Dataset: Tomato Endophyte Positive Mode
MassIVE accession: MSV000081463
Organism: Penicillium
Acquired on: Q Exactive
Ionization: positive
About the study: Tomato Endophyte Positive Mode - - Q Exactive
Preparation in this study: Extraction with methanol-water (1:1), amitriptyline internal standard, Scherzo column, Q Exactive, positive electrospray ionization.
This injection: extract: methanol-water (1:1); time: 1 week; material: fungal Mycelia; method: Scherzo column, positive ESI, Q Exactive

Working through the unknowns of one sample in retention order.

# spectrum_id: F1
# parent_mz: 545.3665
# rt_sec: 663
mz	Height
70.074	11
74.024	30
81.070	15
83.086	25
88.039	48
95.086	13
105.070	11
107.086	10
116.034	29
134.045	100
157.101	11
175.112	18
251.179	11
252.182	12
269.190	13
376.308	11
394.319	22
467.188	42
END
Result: Low-mass fragments fit 157.101 C12H13+, 116.034 C4H6NO3+, 105.070 C8H9+, 95.086 C7H11+, 88.039 C3H6NO2+, 83.086 C6H11+, 81.070 C6H9+, 74.024 C2H4NO2+.

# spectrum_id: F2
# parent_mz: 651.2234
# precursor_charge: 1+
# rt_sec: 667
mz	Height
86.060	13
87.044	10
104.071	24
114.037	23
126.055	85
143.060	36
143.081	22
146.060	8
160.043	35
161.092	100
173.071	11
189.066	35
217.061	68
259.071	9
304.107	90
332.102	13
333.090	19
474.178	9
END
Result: Low-mass fragments fit 161.092 C6H13N2O3+, 143.081 C6H11N2O2+, 143.060 C9H7N2+, 126.055 C6H8NO2+, 104.071 C4H10NO2+, 87.044 C4H7O2+, 86.060 C4H8NO+.

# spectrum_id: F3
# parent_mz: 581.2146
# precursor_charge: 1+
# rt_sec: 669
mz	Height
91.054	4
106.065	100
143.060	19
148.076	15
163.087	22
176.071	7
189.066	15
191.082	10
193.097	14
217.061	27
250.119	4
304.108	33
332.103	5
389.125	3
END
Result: Ranked ion formulas (unconfirmed): C31H29N6O6+ (score 0.15, explains 98%). Low-mass fragments fit 143.060 C9H7N2+, 106.065 C7H8N+.

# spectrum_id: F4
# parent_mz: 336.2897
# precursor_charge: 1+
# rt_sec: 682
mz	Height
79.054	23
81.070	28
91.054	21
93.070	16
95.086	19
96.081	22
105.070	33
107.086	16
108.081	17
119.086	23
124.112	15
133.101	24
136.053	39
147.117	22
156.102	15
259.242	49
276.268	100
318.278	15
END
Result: Fragment formulas: 276.268 C19H34N+, 259.242 C19H31+, 105.070 C8H9+. Ion formula C21H38NO2+; adduct and structure open. (p = 1.00).
Chance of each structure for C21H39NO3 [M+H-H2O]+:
0.13 CCCCCCCCCCCCCC1=C(C(O)C(CO)NC(C)=O)C1
0.87 not listed

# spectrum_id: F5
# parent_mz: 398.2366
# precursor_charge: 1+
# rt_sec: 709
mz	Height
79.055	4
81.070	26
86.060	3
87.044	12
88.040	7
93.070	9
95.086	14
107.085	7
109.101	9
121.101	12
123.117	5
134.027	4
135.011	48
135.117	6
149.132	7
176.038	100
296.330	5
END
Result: Assigned ions: 176.038 C6H10NO3S+, 135.011 C4H7O3S+, 121.101 C9H13+, 95.086 C7H11+, 87.044 C4H7O2+, 81.070 C6H9+. Ion formula probably C21H36NO4S+. (p = 0.51)

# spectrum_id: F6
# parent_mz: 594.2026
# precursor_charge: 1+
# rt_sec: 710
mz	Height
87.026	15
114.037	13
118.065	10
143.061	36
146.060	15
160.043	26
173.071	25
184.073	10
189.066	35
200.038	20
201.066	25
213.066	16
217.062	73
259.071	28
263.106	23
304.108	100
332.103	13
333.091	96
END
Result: Low-mass fragments fit 143.061 C9H7N2+, 118.065 C8H8N+.

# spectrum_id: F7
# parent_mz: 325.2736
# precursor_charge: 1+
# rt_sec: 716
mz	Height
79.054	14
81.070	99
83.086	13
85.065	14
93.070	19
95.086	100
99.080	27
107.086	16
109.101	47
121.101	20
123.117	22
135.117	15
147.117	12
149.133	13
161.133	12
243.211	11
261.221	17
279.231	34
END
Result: Fragments: 279.231 C18H31O2+, 123.117 C9H15+, 109.101 C8H13+, 99.080 C6H11O+, 95.086 C7H11+, 81.070 C6H9+. Likely formula C20H36O3 ([M+H]+, ion C20H37O3+). (p = 0.86)

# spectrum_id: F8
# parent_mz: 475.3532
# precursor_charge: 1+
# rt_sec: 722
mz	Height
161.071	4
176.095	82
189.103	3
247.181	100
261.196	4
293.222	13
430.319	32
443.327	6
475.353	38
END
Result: Ranked ion formulas (unconfirmed): C28H47N2O4+ (score 0.84, explains 95%). If right, neutral C28H46N2O4, [M+H]+. Under C28H47N2O4+: assigned ions: 293.222 C17H29N2O2+, 247.181 C15H23N2O+.

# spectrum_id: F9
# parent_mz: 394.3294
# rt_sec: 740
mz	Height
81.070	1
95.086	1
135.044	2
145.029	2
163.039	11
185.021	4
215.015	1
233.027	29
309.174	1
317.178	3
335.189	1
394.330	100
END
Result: Ion formula C22H45NNaO3+; adduct and structure open. Another ion of the same compound would help confirm this.

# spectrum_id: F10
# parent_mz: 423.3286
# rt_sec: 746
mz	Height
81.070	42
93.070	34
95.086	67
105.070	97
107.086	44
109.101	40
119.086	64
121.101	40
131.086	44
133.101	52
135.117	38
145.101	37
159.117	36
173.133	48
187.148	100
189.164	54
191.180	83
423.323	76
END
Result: Ranked ion formulas (unconfirmed): C26H47O2S+ (score 0.11, explains 100%). Low-mass fragments fit 173.133 C13H17+, 133.101 C10H13+, 131.086 C10H11+, 119.086 C9H11+, 107.086 C8H11+, 105.070 C8H9+, 95.086 C7H11+, 81.070 C6H9+.

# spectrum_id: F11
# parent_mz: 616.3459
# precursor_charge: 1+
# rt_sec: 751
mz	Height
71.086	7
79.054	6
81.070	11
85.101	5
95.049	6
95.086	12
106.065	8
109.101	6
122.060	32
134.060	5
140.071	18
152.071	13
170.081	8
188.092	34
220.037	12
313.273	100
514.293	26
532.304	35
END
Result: Likely formula C27H54NO12P ([M+H]+, ion C27H55NO12P+). Likely class: Glycerophospholipids. (p = 0.85).
Chance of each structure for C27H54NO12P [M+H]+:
0.41 CCCCCCCCCCCCCCCC(=O)OCC(O)COP(=O)(O)OCCNCC1(O)OCC(O)C(O)C1O
0.13 CCCCCCCCCCCCCCCC(=O)OC(CO)COP(=O)(O)OCCNCC1(O)OCC(O)C(O)C1O
0.46 not listed

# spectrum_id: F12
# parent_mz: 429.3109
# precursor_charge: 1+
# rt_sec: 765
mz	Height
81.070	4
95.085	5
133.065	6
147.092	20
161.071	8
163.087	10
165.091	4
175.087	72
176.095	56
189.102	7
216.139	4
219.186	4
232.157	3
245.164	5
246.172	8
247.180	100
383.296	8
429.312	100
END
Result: Fragment formulas: 247.180 C15H23N2O+, 175.087 C10H11N2O+. Ion formula probably C26H41N2O3+. (p = 0.79)

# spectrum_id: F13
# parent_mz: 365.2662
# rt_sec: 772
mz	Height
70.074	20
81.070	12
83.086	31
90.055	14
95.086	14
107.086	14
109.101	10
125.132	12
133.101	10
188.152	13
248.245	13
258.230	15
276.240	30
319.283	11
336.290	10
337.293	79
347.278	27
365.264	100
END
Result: Low-mass fragments fit 133.101 C10H13+, 125.132 C9H17+, 109.101 C8H13+, 107.086 C8H11+, 95.086 C7H11+, 90.055 C3H8NO2+, 83.086 C6H11+, 81.070 C6H9+.

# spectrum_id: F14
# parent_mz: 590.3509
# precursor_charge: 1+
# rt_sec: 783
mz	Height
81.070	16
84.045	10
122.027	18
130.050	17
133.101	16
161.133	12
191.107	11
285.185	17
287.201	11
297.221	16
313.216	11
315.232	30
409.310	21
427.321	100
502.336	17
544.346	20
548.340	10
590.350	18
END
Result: Fragments: 544.346 C32H50NO4S+, 427.321 C28H43O3+, 409.310 C28H41O2+, 315.232 C21H31O2+, 285.185 C19H25O2+, 122.027 C3H8NO2S+. Ion formula probably C33H52NO6S+. (p = 0.80)

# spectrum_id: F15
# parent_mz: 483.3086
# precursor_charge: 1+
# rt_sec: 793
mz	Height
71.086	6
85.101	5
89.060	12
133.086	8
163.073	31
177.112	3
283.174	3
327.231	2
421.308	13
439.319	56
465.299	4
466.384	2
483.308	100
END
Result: Fragment formulas: 439.319 C27H44NaO3+, 163.073 C8H12NaO2+. Likely formula C28H44O5 ([M+Na]+, ion C28H44NaO5+). (p = 0.89)

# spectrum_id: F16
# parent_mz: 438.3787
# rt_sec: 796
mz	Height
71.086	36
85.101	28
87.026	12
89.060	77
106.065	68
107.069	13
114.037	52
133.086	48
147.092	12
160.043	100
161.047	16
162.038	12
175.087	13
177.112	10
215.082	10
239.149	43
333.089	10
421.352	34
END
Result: Fragments: 421.352 C23H49O6+, 239.149 C10H23O6+, 71.086 C5H11+. Ion formula probably C23H52NO6+. (p = 0.64)

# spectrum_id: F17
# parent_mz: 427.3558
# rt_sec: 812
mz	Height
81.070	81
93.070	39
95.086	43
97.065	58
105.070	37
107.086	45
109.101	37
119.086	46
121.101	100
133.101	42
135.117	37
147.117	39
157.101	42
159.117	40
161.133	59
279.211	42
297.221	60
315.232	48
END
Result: Fragments: 315.232 C21H31O2+, 297.221 C21H29O+, 161.133 C12H17+, 121.101 C9H13+, 97.065 C6H9O+, 81.070 C6H9+. Ion formula probably C29H47O2+. (p = 0.57)

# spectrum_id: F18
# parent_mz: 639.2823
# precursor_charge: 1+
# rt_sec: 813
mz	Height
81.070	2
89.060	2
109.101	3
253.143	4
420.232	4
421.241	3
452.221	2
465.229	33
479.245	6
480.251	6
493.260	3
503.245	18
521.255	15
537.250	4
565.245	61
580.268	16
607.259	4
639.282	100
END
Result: Peaks explained: 565.245 C33H33N4O5+, 253.143 C14H21O4+. Ion formula probably C36H39N4O7+. (p = 0.61)

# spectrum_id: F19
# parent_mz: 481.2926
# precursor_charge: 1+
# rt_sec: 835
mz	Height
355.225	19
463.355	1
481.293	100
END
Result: Ion formula probably C23H46O8P+. Another ion of the same compound would help confirm this. (p = 0.57)

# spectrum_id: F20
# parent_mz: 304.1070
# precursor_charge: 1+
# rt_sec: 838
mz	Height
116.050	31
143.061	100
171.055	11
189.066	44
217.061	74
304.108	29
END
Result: Low-mass fragments fit 143.061 C9H7N2+, 116.050 C8H6N+.

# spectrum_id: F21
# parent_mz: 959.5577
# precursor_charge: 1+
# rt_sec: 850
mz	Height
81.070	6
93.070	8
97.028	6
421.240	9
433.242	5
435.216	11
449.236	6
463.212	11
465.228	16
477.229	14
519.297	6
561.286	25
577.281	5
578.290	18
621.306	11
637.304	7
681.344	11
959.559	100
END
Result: Low-mass fragments fit 97.028 C5H5O2+, 93.070 C7H9+, 81.070 C6H9+.

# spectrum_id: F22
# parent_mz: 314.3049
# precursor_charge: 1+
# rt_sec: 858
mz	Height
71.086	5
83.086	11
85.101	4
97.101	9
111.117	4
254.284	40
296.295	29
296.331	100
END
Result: Main product ions: 296.295 C19H38NO+, 254.284 C17H36N+, 111.117 C8H15+, 97.101 C7H13+, 83.086 C6H11+, 71.086 C5H11+. Ion formula C19H40NO2+; adduct and structure open.

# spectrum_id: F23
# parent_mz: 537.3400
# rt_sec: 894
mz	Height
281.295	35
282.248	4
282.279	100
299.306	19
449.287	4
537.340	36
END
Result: Unassigned.

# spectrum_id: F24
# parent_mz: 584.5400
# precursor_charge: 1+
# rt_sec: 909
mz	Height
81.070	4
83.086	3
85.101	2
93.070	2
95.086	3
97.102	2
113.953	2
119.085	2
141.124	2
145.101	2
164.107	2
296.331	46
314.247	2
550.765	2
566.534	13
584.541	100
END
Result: Fragment formulas: 296.331 C20H42N+, 164.107 C10H14NO+, 95.086 C7H11+, 93.070 C7H9+, 83.086 C6H11+, 81.070 C6H9+. Ion formula probably C39H70NO2+. (p = 0.65)

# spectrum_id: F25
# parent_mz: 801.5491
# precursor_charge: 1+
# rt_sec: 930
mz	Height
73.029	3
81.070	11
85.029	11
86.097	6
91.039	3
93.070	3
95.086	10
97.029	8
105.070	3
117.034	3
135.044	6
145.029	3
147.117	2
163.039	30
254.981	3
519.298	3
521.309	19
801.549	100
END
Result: Low-mass fragments fit 105.070 C8H9+, 97.029 C5H5O2+, 95.086 C7H11+, 93.070 C7H9+, 91.039 C3H7O3+, 86.097 C5H12N+, 85.029 C4H5O2+, 81.070 C6H9+. Commonly read as 86.097 (leucine or isoleucine immonium), though other structures fit.
